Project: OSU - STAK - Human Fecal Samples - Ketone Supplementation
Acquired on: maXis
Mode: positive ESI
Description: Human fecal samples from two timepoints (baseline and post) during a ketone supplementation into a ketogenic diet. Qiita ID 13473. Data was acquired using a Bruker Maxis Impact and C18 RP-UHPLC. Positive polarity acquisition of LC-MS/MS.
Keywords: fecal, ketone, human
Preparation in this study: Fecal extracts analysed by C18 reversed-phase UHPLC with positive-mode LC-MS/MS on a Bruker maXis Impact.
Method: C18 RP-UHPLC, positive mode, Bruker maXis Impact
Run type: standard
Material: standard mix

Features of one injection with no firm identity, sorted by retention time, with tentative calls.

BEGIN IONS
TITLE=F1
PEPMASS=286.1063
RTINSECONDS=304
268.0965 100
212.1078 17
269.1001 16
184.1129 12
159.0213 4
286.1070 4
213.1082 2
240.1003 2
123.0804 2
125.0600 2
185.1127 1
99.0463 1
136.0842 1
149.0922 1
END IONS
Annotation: Assigned ions: 268.0965 C16H14NO3+, 212.1078 C14H14NO+, 184.1129 C13H14N+. Likely Coumarin 343, O=C(O)c1cc2cc3c4c(c2oc1=O)CCCN4CCC3 (C16H15NO4, [M+H]+). Likely class: Coumarins and derivatives.
Structure candidates for C16H15NO4 [M+H]+, most likely first: Coumarin 343, O=C(O)c1cc2cc3c4c(c2oc1=O)CCCN4CCC3, p=0.82; not listed, p=0.18

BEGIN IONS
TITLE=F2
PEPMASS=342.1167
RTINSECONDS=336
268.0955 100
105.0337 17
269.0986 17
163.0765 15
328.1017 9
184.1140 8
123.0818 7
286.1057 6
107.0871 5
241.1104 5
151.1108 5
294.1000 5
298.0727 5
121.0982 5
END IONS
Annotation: Best ion formula, uncertain: C15H20NO8+. This spectrum alone may not be enough to confirm it.

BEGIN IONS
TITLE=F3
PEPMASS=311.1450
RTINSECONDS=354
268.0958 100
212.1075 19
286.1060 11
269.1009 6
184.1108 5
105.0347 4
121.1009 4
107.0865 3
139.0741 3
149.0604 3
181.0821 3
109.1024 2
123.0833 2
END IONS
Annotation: Best ion formula, uncertain: C14H24NaO6+. This spectrum alone may not be enough to confirm it. Some main peaks are unassigned, so the spectrum may be mixed.

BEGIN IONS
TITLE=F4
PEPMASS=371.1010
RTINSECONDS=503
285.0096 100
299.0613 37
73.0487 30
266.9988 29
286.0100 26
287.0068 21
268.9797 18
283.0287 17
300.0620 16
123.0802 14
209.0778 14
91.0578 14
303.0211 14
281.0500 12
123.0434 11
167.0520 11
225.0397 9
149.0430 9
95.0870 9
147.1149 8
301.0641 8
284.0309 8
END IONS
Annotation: Low-mass fragments fit 123.0802 C8H11O+.

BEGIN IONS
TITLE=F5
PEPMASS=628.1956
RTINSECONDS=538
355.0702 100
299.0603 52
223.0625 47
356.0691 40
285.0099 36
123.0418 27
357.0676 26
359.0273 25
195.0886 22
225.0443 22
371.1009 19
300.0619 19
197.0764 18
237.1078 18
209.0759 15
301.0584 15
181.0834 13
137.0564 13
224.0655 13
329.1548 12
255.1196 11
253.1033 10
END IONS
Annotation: Reads as siloxane background ion.

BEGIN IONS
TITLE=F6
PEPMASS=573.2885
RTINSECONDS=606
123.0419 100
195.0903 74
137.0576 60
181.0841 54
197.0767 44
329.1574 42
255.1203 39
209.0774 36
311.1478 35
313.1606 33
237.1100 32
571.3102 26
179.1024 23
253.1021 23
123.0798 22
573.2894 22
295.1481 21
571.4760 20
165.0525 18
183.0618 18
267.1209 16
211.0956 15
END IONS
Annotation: Unknown.

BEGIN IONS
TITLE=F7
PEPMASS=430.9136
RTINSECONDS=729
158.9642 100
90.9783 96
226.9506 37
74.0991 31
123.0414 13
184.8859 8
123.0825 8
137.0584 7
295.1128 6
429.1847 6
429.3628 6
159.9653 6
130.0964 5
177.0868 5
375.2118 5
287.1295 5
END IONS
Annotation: Reads as inorganic or metal-containing ion.
